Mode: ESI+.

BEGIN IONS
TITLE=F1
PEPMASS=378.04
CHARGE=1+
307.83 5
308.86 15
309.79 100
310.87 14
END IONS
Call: Best ion formula, uncertain: C15H17Cl3N3O2+. The selected precursor is its M+2 isotope peak. RT 2306 s. CE 35.

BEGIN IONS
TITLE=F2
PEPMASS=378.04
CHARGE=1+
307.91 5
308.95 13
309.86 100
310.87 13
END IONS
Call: Best ion formula, uncertain: C15H17Cl3N3O2+. The selected precursor is its M+2 isotope peak. RT 2312 s. CE 35.

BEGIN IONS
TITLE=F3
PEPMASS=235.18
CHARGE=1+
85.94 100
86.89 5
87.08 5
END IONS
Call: Best ion formula, uncertain: C14H23N2O+. This spectrum alone may not be enough to confirm it. RT 2380 s. CE 35.

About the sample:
Source given for the study: Lotus japonicus
Acquired on: LTQ-FT (Thermo Fisher Scientific)
Sample: tissue: leaf; organism: Lotus japonicus; ecotype: MG-20
Data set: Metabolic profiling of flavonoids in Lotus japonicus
